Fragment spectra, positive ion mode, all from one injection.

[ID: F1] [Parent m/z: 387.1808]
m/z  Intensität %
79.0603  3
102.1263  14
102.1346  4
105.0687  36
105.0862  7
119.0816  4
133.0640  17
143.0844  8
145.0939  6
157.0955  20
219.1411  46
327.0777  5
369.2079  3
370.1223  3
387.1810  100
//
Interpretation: Ion formula C22H27O6+; adduct and structure open. A better scan would help confirm this. RT = 0.6 min

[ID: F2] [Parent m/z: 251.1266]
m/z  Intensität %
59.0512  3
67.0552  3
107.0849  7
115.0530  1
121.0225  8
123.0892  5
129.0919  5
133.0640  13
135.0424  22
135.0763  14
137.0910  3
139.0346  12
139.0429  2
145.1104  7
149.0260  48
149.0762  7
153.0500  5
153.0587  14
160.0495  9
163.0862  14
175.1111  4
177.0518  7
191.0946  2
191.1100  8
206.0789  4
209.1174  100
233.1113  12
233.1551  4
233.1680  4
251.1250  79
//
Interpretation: Precursor loses C2H2O to 209.1174. By mass alone: 107.0849 C8H11+. RT = 0.5 min

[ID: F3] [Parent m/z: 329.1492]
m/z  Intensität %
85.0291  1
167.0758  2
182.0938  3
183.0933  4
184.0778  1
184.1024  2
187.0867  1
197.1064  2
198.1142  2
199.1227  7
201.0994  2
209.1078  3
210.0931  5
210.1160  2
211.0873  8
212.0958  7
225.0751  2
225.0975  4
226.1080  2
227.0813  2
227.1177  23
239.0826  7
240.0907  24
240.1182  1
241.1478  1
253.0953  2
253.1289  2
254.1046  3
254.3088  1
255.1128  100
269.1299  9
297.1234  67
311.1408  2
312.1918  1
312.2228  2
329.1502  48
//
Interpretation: Likely formula C18H20N2O4 ([M+H]+, ion C18H21N2O4+). Estimated probability 0.84. RT = 0.5 min.
Peak assignments: 199.1227 = C13H15N2+; 211.0873 = C13H11N2O+; 227.1177 = C14H15N2O+; 239.0826 = C14H11N2O2+ (loss of C4H10O2); 240.0907 = C14H12N2O2+•; 255.1128 = C15H15N2O2+ (loss of C3H6O2); 269.1299 = C16H17N2O2+ (loss of C2H4O2); 297.1234 = C17H17N2O3+ (loss of CH4O); 329.1502 = C18H21N2O4+ (precursor)
Chance of each structure for C18H20N2O4 [M+H]+: C=CC1=C(C)C(=O)NC1=Cc1[nH]c(C=O)c(CCC(=O)OC)c1C 0.13; CCC1=C2CCc3c([nH]c(C=O)c3CCC(=O)OC)C=C2NC1=O 0.06; C=CC1=C(C)C(=Cc2[nH]c(C=O)c(CCC(=O)OC)c2C)NC1=O 0.05; something else 0.76

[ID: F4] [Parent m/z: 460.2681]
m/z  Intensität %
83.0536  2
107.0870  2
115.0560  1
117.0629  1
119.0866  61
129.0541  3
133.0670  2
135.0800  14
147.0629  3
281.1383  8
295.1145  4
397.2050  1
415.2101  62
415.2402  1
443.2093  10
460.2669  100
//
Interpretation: Best ion formula, uncertain: C26H38NO6+. Estimated probability 0.59. RT = 0.6 min.
Peak assignments: 119.0866 = C9H11+; 129.0541 = C6H9O3+; 135.0800 = C9H11O+; 281.1383 = C15H21O5+; 415.2101 = C24H31O6+ (loss of C2H7N); 460.2669 = C26H38NO6+ (precursor)

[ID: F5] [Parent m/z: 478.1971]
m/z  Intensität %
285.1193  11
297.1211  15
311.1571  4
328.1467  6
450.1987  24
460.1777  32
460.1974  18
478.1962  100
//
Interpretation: Best ion formula, uncertain: C26H28N3O6+. A better scan would help confirm this. RT = 0.4 min

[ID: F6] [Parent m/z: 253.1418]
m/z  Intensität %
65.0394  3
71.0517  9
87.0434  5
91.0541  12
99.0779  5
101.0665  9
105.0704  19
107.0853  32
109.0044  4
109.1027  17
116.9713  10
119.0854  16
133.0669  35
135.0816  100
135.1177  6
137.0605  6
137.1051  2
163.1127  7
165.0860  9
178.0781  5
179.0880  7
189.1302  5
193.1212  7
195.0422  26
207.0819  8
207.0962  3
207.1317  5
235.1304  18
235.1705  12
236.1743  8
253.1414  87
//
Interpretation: Precursor loses C6H10O4 to 107.0853. By mass alone: 119.0854 C9H11+, 107.0853 C8H11+, 91.0541 C7H7+. RT = 0.5 min

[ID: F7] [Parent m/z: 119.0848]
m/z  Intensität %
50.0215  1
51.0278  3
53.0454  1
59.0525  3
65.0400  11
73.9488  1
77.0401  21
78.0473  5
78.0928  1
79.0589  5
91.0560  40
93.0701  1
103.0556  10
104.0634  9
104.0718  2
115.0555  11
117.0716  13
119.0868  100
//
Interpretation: Best ion formula, uncertain: C9H11+. May be an in-source fragment. RT = 0.6 min

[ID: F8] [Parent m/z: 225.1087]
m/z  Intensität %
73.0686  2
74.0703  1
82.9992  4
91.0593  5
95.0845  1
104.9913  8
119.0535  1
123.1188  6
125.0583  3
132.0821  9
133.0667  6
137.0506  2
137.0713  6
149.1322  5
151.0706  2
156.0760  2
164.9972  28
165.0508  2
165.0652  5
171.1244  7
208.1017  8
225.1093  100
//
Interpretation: Best ion formula, uncertain: C10H18NaO4+. This spectrum alone may not be enough to confirm it. RT = 0.5 min

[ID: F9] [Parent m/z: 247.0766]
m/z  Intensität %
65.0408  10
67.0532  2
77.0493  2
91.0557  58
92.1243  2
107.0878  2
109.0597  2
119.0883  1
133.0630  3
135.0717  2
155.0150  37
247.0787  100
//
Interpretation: Best ion formula, uncertain: C14H15O2S+. A better scan would help confirm this. RT = 0.6 min

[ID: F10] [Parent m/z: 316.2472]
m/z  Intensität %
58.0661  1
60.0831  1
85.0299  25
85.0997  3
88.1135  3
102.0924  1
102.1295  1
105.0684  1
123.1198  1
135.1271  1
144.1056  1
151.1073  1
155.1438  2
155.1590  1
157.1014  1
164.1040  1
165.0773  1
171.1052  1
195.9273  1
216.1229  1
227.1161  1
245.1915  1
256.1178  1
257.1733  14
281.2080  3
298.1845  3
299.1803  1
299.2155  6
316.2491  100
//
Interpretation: Ion formula C17H34NO4+; adduct and structure open. A better scan would help confirm this. RT = 0.5 min

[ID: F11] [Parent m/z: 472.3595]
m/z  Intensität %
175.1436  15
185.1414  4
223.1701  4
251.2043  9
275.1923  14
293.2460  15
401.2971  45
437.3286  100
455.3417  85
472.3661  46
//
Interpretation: Best ion formula, uncertain: C26H50NO6+. A better scan would help confirm this. RT = 0.6 min

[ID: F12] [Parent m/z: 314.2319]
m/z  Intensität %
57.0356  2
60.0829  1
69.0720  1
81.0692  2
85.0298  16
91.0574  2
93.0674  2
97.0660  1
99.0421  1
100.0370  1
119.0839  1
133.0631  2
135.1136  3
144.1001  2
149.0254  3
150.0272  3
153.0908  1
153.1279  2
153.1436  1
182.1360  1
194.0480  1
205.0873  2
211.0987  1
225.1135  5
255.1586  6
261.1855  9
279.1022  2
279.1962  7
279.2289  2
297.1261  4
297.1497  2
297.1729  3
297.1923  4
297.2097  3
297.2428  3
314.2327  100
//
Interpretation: Best ion formula, uncertain: C17H32NO4+. RT = 0.5 min

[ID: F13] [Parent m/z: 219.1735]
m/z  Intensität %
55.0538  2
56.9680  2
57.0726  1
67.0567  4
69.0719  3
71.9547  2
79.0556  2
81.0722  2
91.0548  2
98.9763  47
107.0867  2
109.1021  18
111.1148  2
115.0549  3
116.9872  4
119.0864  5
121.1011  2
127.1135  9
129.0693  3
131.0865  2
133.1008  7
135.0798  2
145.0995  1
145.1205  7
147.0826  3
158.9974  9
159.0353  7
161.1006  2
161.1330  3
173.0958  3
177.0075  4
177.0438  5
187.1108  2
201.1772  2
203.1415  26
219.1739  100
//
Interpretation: Best ion formula, uncertain: C15H23O+. This spectrum alone may not be enough to confirm it. RT = 0.5 min

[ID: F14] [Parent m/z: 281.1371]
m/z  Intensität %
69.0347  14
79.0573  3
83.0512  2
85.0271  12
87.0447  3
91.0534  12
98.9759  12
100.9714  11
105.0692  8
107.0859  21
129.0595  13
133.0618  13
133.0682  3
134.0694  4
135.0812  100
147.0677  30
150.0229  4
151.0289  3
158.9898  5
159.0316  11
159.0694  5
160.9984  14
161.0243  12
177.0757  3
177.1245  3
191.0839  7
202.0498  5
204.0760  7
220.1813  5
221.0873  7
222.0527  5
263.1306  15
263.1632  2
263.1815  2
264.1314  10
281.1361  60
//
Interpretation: Precursor loses C6H10O4 to 135.0812. By mass alone: 107.0859 C8H11+. RT = 0.5 min

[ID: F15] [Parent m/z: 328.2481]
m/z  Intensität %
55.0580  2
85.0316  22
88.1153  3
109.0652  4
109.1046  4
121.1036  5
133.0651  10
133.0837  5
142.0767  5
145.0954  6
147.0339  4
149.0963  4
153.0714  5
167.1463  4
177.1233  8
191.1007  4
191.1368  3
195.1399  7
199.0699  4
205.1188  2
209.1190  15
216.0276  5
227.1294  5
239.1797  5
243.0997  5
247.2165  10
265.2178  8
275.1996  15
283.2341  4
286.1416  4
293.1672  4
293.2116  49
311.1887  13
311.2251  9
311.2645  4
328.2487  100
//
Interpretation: Best ion formula, uncertain: C18H34NO4+. RT = 0.5 min

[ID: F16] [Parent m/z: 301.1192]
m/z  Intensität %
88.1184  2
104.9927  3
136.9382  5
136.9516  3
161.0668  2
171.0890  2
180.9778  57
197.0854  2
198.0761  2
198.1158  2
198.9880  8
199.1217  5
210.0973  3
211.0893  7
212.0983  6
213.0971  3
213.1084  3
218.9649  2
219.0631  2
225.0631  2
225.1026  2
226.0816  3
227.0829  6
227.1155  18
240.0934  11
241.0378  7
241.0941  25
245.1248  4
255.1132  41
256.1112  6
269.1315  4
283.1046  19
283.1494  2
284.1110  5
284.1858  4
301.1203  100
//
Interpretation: Ion formula C16H17N2O4+; adduct and structure open. May be an in-source fragment. RT = 0.4 min

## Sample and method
Organism or sample type: Homo sapiens
Study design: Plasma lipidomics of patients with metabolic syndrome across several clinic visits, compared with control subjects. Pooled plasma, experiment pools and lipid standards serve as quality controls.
Run details: time: visit 4; material: plasma; clinical group: metabolic syndrome
Project: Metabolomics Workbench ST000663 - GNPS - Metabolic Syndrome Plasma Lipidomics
